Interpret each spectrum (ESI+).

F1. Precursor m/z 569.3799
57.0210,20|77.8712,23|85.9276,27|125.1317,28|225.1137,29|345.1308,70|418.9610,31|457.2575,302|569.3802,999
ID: [M+Na]+ of C33H54O6; a weak lead is Tris(2-ethylhexyl)trimellitate, CCCCC(CC)COC(=O)c1ccc(C(=O)OCC(CC)CCCC)c(C(=O)OCC(CC)CCCC)c1 or something close to it. Retention 608 s.

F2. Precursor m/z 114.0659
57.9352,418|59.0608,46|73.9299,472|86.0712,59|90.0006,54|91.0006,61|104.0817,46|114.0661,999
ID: C4H8N3O+; most likely C4H7N3O as [M+H]+. No structure assigned. Retention 630 s.

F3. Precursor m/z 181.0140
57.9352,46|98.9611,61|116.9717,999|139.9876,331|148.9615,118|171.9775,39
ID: Likely inorganic or metal-containing ion. Retention 644 s.

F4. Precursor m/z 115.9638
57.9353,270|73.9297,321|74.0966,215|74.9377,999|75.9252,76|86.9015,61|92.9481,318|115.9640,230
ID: Likely inorganic or metal-containing ion. Retention 602 s.

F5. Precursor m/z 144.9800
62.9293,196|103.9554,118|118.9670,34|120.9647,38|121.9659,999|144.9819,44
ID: Likely inorganic or metal-containing ion. Retention 639 s.

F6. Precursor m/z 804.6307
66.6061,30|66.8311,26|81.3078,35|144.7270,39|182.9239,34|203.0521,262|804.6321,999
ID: A weak lead: HexCer 40:2;O2, C46H87NO8, [M+Na]+. A better scan would help confirm this. Retention 637 s.
Fragment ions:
  203.0521 = C6H12NaO6+
  804.6321 = C46H87NNaO8+ (precursor)

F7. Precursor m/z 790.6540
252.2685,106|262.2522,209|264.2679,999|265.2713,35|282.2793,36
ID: A weak lead: HexCer 42:3;O2, C48H89NO8, [M+H-H2O]+. Retention 641 s.
Fragment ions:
  252.2685 = C17H34N+
  262.2522 = C18H32N+
  264.2679 = C18H34N+

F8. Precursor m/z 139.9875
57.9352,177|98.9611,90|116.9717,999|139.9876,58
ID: Likely inorganic or metal-containing ion. Retention 624 s.

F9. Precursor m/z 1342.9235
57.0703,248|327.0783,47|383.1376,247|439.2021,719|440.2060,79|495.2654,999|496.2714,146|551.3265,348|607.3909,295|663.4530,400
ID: [2M+NH4]+ of C42H63O4P, probably Tris(2,4-di-tert-butylphenyl)phosphate, CC(C)(C)c1ccc(OP(=O)(Oc2ccc(C(C)(C)C)cc2C(C)(C)C)Oc2ccc(C(C)(C)C)cc2C(C)(C)C)c(C(C)(C)C)c1. Class: Organic phosphoric acids and derivatives. This ion alone may not settle the call. Retention 634 s.
Fragment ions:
  57.0703 = C4H9+ (piece *C(C)(C)C)
  327.0783 = C18H16O4P+
  383.1376 = C15H29O7P2+
  439.2021 = C26H32O4P+
  495.2654 = C30H40O4P+

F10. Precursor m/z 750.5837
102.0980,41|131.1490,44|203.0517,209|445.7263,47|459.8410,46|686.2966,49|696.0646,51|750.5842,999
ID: C42H81NNaO8+; most likely C42H81NO8 as [M+Na]+. No structure assigned. Retention 610 s.

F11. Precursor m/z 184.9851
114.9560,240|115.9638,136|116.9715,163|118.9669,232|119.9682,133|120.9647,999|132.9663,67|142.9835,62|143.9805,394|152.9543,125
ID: Likely inorganic or metal-containing ion. Retention 582 s.

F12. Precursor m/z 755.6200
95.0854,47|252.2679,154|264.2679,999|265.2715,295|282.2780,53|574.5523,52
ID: A weak lead: HexCer 38:2;O2, C44H83NO8, [M+H]+. The selected precursor is its M+1 isotope peak. Retention 628 s.

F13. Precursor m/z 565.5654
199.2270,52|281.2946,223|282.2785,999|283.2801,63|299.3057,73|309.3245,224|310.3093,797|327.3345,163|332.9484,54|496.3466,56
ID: [M+H]+ of C36H72N2O2; probably N-[2-(hexadecanoylamino)ethyl]octadecanamide, CCCCCCCCCCCCCCCCCC(=O)NCCNC(=O)CCCCCCCCCCCCCCC or a near isomer. Retention 611 s.
Fragment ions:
  281.2946 = C18H37N2+
  282.2785 = C18H36NO+
  299.3057 = C18H39N2O+
  310.3093 = C20H40NO+
Ranked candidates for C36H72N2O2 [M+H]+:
  N-[2-(hexadecanoylamino)ethyl]octadecanamide, CCCCCCCCCCCCCCCCCC(=O)NCCNC(=O)CCCCCCCCCCCCCCC: 73%
  none of these: 27%

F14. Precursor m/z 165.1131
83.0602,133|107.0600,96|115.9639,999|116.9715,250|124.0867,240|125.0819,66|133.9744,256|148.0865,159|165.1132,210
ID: Tentative composition C8H13N4+. A better scan would help confirm this. Some main peaks are unassigned, so the spectrum may be mixed. Retention 624 s.

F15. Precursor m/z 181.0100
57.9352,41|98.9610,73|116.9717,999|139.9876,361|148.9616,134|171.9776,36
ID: Likely inorganic or metal-containing ion. Retention 613 s.

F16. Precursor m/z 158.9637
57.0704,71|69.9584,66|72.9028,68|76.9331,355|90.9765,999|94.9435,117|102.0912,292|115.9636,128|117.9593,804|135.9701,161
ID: Likely inorganic or metal-containing ion. Retention 591 s.

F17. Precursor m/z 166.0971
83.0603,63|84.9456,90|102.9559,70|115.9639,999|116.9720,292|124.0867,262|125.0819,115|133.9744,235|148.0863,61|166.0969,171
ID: Composition C8H12N3O+; not identified further. A better scan would help confirm this. Some main peaks are unassigned, so the spectrum may be mixed. Retention 600 s.

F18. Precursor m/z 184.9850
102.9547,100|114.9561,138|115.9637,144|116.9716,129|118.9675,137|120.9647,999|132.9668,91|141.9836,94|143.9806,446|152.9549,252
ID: Likely inorganic or metal-containing ion. Retention 613 s.

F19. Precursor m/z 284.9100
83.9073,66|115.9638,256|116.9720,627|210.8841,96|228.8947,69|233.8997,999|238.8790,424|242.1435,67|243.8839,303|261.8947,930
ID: Likely inorganic or metal-containing ion. Retention 596 s.

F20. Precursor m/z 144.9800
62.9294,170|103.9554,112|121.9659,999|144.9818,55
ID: Likely inorganic or metal-containing ion. A better scan would help confirm this. Retention 608 s.

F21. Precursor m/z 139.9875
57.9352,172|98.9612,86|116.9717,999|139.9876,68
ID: Likely inorganic or metal-containing ion. Retention 593 s.

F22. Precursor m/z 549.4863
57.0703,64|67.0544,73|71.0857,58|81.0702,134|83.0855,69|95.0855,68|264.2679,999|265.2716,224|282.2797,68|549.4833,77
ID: Composition C35H65O4+; not identified further. A better scan would help confirm this. Some main peaks are unassigned, so the spectrum may be mixed. Retention 601 s.

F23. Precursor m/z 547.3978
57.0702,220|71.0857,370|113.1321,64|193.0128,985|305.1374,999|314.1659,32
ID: C33H55O6+; most likely C33H54O6 as [M+H]+. No structure assigned. Retention 610 s.
Fragment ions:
  57.0702 = C4H9+
  71.0857 = C5H11+
  113.1321 = C8H17+
  193.0128 = C9H5O5+
  305.1374 = C17H21O5+
Ranked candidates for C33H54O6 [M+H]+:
  Tris(2-ethylhexyl)trimellitate, CCCCC(CC)COC(=O)c1ccc(C(=O)OCC(CC)CCCC)c(C(=O)OCC(CC)CCCC)c1: 30%
  tris(6-methylheptyl) benzene-1,2,4-tricarboxylate, CC(C)CCCCCOC(=O)c1ccc(C(=O)OCCCCCC(C)C)c(C(=O)OCCCCCC(C)C)c1: 12%
  trioctyl benzene-1,2,4-tricarboxylate, CCCCCCCCOC(=O)c1ccc(C(=O)OCCCCCCCC)c(C(=O)OCCCCCCCC)c1: 11%
  tris(2-ethylhexyl) benzene-1,2,3-tricarboxylate, CCCCC(CC)COC(=O)c1cccc(C(=O)OCC(CC)CCCC)c1C(=O)OCC(CC)CCCC: 4%
  tris(6-methylheptyl) benzene-1,2,3-tricarboxylate, CC(C)CCCCCOC(=O)c1cccc(C(=O)OCCCCCC(C)C)c1C(=O)OCCCCCC(C)C: 4%
  none of these: 39%

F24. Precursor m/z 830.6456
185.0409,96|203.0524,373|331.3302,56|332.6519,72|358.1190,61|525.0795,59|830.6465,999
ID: A weak lead: HexCer 42:3;O2, C48H89NO8, [M+Na]+. Retention 640 s.
Fragment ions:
  185.0409 = C6H10NaO5+
  203.0524 = C6H12NaO6+
  830.6465 = C48H89NNaO8+ (precursor)

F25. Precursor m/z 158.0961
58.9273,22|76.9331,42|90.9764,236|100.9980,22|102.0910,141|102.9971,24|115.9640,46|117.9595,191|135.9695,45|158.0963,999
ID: Likely inorganic or metal-containing ion. Retention 596 s.

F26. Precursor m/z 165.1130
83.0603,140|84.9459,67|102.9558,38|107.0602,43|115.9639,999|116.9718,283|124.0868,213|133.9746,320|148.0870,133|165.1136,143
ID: Tentative composition C8H13N4+. Some main peaks are unassigned, so the spectrum may be mixed. Retention 593 s.

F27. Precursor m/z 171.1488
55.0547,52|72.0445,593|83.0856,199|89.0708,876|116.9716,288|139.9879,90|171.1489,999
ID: [M+H]+ of C9H18N2O; best candidate, uncertain: 3-Cyclohexyl-1,1-dimethylurea, CN(C)C(=O)NC1CCCCC1. Retention 598 s.
Fragment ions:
  55.0547 = C4H7+
  72.0445 = C3H6NO+ (C6H13N lost)
  83.0856 = C6H11+ (C3H8N2O lost)
  89.0708 = C3H9N2O+ (C6H10 lost)
  171.1489 = C9H19N2O+ (precursor)
Ranked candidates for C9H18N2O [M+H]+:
  3-Cyclohexyl-1,1-dimethylurea, CN(C)C(=O)NC1CCCCC1: 57%
  none of these: 43%

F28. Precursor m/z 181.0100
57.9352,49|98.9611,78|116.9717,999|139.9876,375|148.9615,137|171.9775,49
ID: Likely inorganic or metal-containing ion. Retention 583 s.

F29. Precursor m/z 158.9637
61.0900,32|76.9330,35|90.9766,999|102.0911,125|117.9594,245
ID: Likely inorganic or metal-containing ion. Retention 621 s.

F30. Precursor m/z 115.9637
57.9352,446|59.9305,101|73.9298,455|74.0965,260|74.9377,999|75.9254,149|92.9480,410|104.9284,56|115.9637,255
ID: Likely inorganic or metal-containing ion. Retention 633 s.

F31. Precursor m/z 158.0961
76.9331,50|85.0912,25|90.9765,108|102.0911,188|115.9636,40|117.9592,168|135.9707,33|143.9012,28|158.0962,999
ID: Likely inorganic or metal-containing ion. A better scan would help confirm this. Retention 630 s.

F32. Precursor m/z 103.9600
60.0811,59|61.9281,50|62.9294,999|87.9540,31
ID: Likely inorganic or metal-containing ion. A better scan would help confirm this. Retention 589 s.

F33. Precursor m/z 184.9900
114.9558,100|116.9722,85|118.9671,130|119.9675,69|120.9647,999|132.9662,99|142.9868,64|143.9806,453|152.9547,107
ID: Likely inorganic or metal-containing ion. Retention 643 s.

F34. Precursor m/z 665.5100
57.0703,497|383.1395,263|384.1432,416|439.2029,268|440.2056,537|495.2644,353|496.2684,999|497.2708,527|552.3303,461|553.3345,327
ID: Tentative composition C41H70NaO5+. A better scan would help confirm this. Some main peaks are unassigned, so the spectrum may be mixed. Retention 635 s.

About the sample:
Organism: Mus musculus
Mass spectrometer: Q Exactive
Preparation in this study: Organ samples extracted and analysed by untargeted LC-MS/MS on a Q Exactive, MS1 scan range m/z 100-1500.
Sex: female
Material: brain
Project: ABX 3D Mouse Plates 22-28
